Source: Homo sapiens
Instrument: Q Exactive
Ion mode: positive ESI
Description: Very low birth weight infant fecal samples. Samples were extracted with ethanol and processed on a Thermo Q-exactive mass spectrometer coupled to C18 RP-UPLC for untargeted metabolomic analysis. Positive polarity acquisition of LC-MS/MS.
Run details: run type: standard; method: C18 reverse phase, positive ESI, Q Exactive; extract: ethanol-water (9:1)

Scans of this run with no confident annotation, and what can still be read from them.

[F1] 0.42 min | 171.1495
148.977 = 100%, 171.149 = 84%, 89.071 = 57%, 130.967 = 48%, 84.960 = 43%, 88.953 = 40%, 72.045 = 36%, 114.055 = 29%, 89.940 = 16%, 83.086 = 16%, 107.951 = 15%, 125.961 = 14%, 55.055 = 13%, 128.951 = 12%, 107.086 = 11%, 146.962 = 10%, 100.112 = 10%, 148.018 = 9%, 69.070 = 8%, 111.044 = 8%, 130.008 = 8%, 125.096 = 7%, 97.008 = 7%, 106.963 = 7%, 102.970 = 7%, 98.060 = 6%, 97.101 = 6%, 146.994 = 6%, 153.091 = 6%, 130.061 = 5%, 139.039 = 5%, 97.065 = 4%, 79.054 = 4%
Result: Likely formula C9H18N2O ([M+H]+, ion C9H19N2O+). Much of the strong signal is not assigned to this ion.

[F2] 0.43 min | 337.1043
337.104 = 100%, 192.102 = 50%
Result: Best ion formula, uncertain: C18H18NaO5+. This scan alone may not settle the call.

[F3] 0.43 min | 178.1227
178.123 = 100% "C11H16NO+ (precursor)", 119.049 = 46% "C8H7O+", 105.034 = 23% "C7H5O+", 128.951 = 20%, 58.066 = 20% "C3H8N+", 146.961 = 13%, 91.054 = 11% "C7H7+", 73.029 = 10%, 135.945 = 9%, 149.013 = 7%, 153.956 = 6%, 55.935 = 5%, 153.998 = 4%, 88.968 = 4%, 120.052 = 3%, 130.983 = 3%, 158.961 = 3%, 125.961 = 3%, 107.950 = 3%, 147.044 = 3%, 131.974 = 2%, 131.002 = 2%, 118.086 = 2%, 59.050 = 2% "C3H7O+", 59.073 = 2%, 90.948 = 2%, 155.974 = 2%
Result: Likely formula C11H16NO ([M]+, ion C11H16NO+). Confidence 0.82.
Ranked candidates for C11H16NO [M]+: trimethyl(phenacyl)azanium, C[N+](C)(C)CC(=O)c1ccccc1: 0.51; something else: 0.49

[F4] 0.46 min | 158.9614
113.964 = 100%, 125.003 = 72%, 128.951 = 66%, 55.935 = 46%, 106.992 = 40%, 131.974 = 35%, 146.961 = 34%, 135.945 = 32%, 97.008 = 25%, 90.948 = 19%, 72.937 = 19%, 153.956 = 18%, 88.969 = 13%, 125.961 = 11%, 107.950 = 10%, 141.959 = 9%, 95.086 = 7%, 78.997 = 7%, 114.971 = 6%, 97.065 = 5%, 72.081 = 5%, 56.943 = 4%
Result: Reads as inorganic or metal-containing ion. Confidence 0.80.

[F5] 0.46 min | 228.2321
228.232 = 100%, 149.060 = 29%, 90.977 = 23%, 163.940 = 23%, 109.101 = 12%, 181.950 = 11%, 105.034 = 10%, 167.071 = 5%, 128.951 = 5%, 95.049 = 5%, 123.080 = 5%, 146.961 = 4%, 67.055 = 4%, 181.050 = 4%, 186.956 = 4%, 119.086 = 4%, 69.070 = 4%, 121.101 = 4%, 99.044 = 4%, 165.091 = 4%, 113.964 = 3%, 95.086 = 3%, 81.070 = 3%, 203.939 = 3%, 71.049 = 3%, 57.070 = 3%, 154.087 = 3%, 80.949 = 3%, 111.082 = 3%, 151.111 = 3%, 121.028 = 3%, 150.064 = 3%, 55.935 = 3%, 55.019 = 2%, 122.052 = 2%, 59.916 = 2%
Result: Best ion formula, uncertain: C14H30NO+. This scan alone may not settle the call.

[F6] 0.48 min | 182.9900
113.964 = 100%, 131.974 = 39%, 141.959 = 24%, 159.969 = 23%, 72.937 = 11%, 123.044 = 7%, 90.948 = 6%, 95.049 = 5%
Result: Reads as inorganic or metal-containing ion. This scan alone may not settle the call. Confidence 0.77.

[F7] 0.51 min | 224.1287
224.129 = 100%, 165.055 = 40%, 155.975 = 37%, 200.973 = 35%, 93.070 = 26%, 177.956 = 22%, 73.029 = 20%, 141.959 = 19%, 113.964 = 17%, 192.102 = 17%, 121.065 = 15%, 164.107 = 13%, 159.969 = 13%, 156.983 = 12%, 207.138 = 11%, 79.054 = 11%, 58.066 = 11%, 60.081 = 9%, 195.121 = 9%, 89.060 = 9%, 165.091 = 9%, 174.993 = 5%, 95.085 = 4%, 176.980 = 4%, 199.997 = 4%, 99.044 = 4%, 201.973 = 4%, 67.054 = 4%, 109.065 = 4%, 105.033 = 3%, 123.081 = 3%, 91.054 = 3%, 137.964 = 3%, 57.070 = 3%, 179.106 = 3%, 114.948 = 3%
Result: Composition C12H18NO3+; not identified further. This scan alone may not settle the call.

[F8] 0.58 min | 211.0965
149.060 = 100% "C9H9O2+", 105.034 = 51% "C7H5O+", 150.063 = 11%, 106.037 = 4%
Result: [M+H]+ of C11H14O4; a weak lead is 2-(2-Hydroxyethoxy)ethyl benzoate, O=C(OCCOCCO)c1ccccc1 or something close to it. Confidence 0.52.
Ranked candidates for C11H14O4 [M+H]+: 2-(2-Hydroxyethoxy)ethyl benzoate, O=C(OCCOCCO)c1ccccc1: 0.44; something else: 0.56

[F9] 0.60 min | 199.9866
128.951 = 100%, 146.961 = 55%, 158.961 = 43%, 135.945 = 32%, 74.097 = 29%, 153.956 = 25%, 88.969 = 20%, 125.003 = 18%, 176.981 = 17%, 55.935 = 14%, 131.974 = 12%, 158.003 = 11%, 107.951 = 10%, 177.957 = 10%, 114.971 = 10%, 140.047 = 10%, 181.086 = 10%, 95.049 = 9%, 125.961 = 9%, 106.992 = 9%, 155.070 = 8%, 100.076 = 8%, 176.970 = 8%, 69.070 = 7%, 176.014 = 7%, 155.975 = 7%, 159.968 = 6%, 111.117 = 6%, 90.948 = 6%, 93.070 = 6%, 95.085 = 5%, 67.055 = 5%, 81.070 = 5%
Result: Reads as inorganic or metal-containing ion. Confidence 0.80.

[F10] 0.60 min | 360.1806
163.075 = 100% "C10H11O2+", 105.034 = 42% "C7H5O+", 164.079 = 13%, 149.060 = 10% "C9H9O2+", 206.929 = 10%
Result: [M+NH4]+ of C20H22O5; best candidate, uncertain: Di(propylene glycol) dibenzoate, CC(COCC(C)OC(=O)c1ccccc1)OC(=O)c1ccccc1. Confidence 0.62.
Ranked candidates for C20H22O5 [M+NH4]+: Di(propylene glycol) dibenzoate, CC(COCC(C)OC(=O)c1ccccc1)OC(=O)c1ccccc1: 0.62; 2-(2-benzoyloxypropoxy)propyl benzoate, CC(COC(=O)c1ccccc1)OCC(C)OC(=O)c1ccccc1: 0.14; 2-(1-benzoyloxypropan-2-yloxy)propyl benzoate, CC(COC(=O)c1ccccc1)OC(C)COC(=O)c1ccccc1: 0.06; 3-(3-benzoyloxypropoxy)propyl benzoate, O=C(OCCCOCCCOC(=O)c1ccccc1)c1ccccc1: 0.04; something else: 0.14

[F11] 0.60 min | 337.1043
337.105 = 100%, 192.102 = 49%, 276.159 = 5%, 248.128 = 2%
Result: Best ion formula, uncertain: C18H18NaO5+. This scan alone may not settle the call.

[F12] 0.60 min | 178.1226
178.123 = 100% "C11H16NO+ (precursor)", 119.049 = 43% "C8H7O+", 58.066 = 21% "C3H8N+", 128.951 = 16%, 105.034 = 15% "C7H5O+", 146.961 = 10%, 91.054 = 9% "C7H7+", 73.029 = 7%, 135.945 = 6%, 149.012 = 6%, 55.935 = 5%, 153.956 = 5%, 120.053 = 4%, 88.969 = 3%, 147.044 = 3%, 158.961 = 2%, 125.961 = 2%, 155.975 = 2%, 59.073 = 2%, 88.022 = 2%
Result: Likely formula C11H16NO ([M]+, ion C11H16NO+). Confidence 0.83.
Ranked candidates for C11H16NO [M]+: trimethyl(phenacyl)azanium, C[N+](C)(C)CC(=O)c1ccccc1: 0.52; something else: 0.48

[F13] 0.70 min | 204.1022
204.102 = 100% "C12H14NO2+ (precursor)", 176.107 = 19% "C11H14NO+", 163.941 = 5%, 126.055 = 4% "C6H8NO2+", 138.055 = 4% "C7H8NO2+", 162.007 = 3%, 84.960 = 3%, 60.045 = 3% "C2H6NO+", 123.081 = 3% "C8H11O+", 128.951 = 3%, 139.982 = 2%, 177.111 = 2%, 181.951 = 2%, 146.962 = 2%, 84.045 = 2% "C4H6NO+", 169.086 = 1%, 81.070 = 1% "C6H9+"
Result: Likely formula C12H13NO2 ([M+H]+, ion C12H14NO2+). This scan alone may not settle the call. Confidence 0.79.

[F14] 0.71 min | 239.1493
89.060 = 100% "C4H9O2+", 105.034 = 98% "C7H5O+", 163.076 = 92%, 59.050 = 48% "C3H7O+", 133.086 = 40% "C6H13O3+", 195.123 = 32% "C8H19O5+", 164.079 = 17%, 149.059 = 16%, 73.029 = 12% "C3H5O2+", 222.074 = 9%, 106.037 = 6%
Result: [M+H]+ of C10H22O6; a weak lead is pentaethylene glycol, OCCOCCOCCOCCOCCO or something close to it. Likely class: Organooxygen compounds. Confidence 0.63.
Ranked candidates for C10H22O6 [M+H]+: pentaethylene glycol, OCCOCCOCCOCCOCCO: 0.27; something else: 0.73

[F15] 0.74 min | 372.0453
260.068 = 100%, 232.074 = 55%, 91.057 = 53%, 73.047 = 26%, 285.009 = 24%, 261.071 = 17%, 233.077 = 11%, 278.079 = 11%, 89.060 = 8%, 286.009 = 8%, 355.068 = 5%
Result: By mass alone: 89.060 C4H9O2+. Candidate ion formulas, none certain: C10H19N3O6PS2+ 0.10. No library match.

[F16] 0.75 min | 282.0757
282.076 = 100% "C16H12NO4+ (precursor)", 238.086 = 41% "C15H12NO2+", 89.060 = 9%, 210.055 = 7% "C13H8NO2+", 239.090 = 6%, 133.086 = 5%, 210.091 = 3% "C14H12NO+", 182.059 = 2% "C12H8NO+"
Result: Best ion formula, uncertain: C16H12NO4+. Confidence 0.63.
